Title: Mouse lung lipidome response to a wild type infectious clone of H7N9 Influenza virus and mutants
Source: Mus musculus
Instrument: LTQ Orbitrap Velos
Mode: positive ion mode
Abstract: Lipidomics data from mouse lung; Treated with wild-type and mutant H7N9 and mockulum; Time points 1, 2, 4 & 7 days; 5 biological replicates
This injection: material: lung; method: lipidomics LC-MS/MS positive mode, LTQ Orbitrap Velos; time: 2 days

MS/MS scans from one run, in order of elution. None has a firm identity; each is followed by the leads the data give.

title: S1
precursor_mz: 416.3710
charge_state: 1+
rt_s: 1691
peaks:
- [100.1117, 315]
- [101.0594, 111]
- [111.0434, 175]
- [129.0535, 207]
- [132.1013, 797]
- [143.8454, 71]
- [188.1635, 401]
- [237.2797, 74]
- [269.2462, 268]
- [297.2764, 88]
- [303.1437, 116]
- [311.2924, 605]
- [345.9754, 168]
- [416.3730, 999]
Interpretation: Ion formula probably C24H50NO4+.
Peak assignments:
- m/z 100.1117 C6H14N+
- m/z 101.0594 C5H9O2+
- m/z 111.0434 C6H7O2+
- m/z 129.0535 C6H9O3+
- m/z 132.1013 C6H14NO2+
- m/z 188.1635 C10H22NO2+
- m/z 269.2462 C17H33O2+
- m/z 297.2764 C19H37O2+
- m/z 311.2924 C20H39O2+
- m/z 416.3730 C24H50NO4+ (precursor)

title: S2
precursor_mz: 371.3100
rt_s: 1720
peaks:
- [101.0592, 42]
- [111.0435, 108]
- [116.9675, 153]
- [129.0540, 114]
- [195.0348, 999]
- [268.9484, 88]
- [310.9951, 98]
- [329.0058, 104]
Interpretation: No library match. No confident formula. Small ions: 129.0540 C6H9O3+, 111.0435 C6H7O2+.

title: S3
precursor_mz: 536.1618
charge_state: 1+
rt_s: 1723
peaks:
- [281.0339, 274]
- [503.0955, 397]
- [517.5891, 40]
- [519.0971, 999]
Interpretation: Likely siloxane background ion. This scan alone may not settle the call.

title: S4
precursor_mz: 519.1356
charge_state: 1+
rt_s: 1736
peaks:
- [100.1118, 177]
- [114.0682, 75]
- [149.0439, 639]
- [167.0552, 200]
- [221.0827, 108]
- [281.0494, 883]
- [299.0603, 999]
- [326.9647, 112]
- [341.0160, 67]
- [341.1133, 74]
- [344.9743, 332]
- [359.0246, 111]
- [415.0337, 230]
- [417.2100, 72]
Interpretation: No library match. No confident formula. Small ions: 149.0439 C5H9O5+, 100.1118 C6H14N+.

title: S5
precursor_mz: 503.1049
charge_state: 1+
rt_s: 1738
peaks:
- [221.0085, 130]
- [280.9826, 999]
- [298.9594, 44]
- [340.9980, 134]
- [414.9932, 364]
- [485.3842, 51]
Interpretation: Likely siloxane background ion. This scan alone may not settle the call.

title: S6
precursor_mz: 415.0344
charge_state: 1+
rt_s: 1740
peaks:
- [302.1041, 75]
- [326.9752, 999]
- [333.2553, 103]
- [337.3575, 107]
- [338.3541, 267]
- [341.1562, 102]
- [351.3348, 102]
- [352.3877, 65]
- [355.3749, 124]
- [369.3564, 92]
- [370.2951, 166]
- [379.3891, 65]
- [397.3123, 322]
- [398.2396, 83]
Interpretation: Likely inorganic or metal-containing ion. This scan alone may not settle the call.

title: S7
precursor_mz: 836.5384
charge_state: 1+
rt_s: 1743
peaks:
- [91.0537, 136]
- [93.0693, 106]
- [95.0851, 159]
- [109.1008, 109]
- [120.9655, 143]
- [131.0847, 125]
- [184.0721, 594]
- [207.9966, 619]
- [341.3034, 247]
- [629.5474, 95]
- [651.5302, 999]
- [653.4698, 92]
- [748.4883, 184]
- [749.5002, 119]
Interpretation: Tentatively the lipid PS 40:6 (C46H78NO10P, [M+H]+).
Peak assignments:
- m/z 91.0537 C7H7+
- m/z 93.0693 C7H9+
- m/z 95.0851 C7H11+
- m/z 109.1008 C8H13+
- m/z 131.0847 C10H11+
- m/z 184.0721 C5H15NO4P+
- m/z 341.3034 C21H41O3+
- m/z 629.5474 C41H73O4+
- m/z 653.4698 C34H70O9P+
- m/z 748.4883 C42H71NO8P+

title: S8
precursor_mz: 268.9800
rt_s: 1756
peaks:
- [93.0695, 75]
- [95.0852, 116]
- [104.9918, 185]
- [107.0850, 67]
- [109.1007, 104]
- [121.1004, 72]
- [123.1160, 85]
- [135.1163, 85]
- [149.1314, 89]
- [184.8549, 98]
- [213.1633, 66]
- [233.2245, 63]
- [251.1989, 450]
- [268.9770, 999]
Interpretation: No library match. No confident formula.

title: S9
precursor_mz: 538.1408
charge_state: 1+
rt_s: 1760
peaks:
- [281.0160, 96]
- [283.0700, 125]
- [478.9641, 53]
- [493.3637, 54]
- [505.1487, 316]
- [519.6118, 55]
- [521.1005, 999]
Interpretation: Likely siloxane background ion. This scan alone may not settle the call.

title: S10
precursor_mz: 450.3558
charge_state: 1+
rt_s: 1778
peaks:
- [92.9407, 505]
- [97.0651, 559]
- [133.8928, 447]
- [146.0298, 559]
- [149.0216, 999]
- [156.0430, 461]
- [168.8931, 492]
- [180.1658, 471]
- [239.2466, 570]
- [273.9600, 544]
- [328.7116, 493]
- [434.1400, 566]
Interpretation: Ion formula probably C27H48NO4+. This scan alone may not settle the call.

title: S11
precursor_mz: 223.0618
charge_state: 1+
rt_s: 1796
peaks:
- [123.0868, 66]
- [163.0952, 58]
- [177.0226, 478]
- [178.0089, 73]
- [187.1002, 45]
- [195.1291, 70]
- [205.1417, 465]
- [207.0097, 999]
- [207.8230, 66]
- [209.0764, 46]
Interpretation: Likely siloxane background ion. This scan alone may not settle the call.

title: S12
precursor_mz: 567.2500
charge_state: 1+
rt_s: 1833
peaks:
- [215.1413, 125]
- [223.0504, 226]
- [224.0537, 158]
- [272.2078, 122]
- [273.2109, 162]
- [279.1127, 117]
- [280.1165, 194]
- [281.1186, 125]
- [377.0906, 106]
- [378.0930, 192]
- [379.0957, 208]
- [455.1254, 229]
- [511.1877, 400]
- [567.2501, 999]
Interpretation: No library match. No confident formula. Precursor loses C4H8 to 511.1877.

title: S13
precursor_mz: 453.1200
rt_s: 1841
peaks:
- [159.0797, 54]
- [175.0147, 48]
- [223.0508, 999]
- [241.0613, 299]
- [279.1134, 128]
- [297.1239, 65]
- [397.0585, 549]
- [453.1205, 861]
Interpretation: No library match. Ranked ion formulas (unconfirmed): C21H27O7P2+ 0.37. Precursor loses C4H8 to 397.0585.

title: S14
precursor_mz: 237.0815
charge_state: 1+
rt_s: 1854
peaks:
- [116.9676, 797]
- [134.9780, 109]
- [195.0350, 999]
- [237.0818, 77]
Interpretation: Likely calcium adduct ion: CaC8H21O3S+.

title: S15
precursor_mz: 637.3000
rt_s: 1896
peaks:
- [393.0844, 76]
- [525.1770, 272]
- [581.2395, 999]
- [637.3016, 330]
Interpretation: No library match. Ranked ion formulas (unconfirmed): C33H49O10S+ 0.56; C27H50NaO15+ 0.43. If right, neutral C33H48O10S, [M+H]+. If C33H49O10S+: peaks explained: 581.2395 C29H41O10S+, 525.1770 C25H33O10S+, 393.0844 C15H21O10S+. Precursor loses C4H8 to 581.2395.

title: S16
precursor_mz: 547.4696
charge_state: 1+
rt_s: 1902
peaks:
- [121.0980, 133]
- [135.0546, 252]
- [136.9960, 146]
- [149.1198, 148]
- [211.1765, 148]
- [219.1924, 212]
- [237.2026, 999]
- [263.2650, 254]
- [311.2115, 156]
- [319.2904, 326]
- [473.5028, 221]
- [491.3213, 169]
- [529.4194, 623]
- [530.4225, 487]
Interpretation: Ion formula C35H63O4+; adduct and structure open. This scan alone may not settle the call. Much of the strong signal is not assigned to this ion.

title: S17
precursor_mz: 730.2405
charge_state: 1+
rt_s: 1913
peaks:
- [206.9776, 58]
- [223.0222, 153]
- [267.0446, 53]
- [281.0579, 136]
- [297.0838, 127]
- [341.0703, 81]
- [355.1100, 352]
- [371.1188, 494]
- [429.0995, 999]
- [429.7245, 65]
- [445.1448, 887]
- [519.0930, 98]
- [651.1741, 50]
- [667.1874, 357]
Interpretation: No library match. Ranked ion formulas (unconfirmed): C34H40N3O15+ 0.20.

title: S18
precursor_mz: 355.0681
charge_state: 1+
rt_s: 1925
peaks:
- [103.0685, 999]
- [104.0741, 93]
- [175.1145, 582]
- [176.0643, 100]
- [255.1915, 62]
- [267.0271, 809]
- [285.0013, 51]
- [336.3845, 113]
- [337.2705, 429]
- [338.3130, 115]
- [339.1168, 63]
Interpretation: Likely siloxane background ion. This scan alone may not settle the call.

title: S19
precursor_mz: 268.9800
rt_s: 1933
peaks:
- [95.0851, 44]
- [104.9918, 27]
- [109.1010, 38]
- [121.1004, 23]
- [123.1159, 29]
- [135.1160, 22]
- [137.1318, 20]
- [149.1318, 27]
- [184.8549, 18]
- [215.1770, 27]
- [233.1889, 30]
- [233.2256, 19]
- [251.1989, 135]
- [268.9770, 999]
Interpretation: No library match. No confident formula.

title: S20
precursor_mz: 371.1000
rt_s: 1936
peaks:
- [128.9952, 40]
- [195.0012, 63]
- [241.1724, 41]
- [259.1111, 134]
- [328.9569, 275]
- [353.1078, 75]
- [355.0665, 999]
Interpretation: Likely siloxane background ion. This scan alone may not settle the call.

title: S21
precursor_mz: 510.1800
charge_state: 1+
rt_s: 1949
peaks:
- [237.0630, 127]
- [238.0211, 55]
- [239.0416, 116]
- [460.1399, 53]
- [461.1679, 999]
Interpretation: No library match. Ranked ion formulas (unconfirmed): C28H27F3N3OS+ 0.49.

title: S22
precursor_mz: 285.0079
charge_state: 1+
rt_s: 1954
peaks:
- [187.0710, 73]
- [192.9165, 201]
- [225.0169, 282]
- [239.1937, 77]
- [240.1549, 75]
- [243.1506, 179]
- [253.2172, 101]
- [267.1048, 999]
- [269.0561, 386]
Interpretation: Likely inorganic or metal-containing ion. This scan alone may not settle the call.

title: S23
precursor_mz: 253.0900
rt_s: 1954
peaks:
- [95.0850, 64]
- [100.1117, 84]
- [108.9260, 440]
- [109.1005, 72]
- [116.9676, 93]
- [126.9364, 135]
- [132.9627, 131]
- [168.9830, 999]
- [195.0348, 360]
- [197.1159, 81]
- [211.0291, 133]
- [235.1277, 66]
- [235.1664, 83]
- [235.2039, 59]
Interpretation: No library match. No confident formula. Small ions: 109.1005 C8H13+, 95.0850 C7H11+.

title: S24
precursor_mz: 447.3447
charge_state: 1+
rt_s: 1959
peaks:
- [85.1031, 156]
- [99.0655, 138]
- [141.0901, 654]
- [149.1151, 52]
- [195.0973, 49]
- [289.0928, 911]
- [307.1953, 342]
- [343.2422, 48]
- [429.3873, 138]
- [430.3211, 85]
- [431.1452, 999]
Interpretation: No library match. No confident formula. Small ions: 141.0901 C8H13O2+, 99.0655 C3H7N4+.

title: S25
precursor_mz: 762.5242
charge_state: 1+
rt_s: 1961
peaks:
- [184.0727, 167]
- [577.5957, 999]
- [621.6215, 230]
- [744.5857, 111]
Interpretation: Ion formula probably C40H77NO10P+.

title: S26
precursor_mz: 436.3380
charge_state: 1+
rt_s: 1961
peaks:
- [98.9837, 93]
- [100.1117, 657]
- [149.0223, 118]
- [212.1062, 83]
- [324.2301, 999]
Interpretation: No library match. Ranked ion formulas (unconfirmed): C26H46NO4+ 0.09. Small ions: 100.1117 C6H14N+.

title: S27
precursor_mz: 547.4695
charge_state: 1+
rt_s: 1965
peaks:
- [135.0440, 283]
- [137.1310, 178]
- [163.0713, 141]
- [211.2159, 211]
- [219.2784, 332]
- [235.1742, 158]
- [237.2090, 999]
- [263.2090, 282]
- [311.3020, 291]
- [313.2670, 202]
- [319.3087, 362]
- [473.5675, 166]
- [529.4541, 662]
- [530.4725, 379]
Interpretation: Ion formula C35H63O4+; adduct and structure open. This scan alone may not settle the call.

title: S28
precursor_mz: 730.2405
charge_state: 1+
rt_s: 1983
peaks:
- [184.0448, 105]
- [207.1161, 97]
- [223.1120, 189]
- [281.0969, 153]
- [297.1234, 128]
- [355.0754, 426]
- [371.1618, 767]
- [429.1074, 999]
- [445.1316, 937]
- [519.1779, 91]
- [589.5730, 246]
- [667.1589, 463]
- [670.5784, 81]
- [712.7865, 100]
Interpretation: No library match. Ranked ion formulas (unconfirmed): C34H40N3O15+ 0.16.

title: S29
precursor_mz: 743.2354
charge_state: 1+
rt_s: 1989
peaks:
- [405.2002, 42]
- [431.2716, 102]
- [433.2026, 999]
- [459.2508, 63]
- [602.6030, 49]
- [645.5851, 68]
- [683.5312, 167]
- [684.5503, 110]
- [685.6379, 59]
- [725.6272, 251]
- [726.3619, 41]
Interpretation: Ion formula probably C33H43O19+.
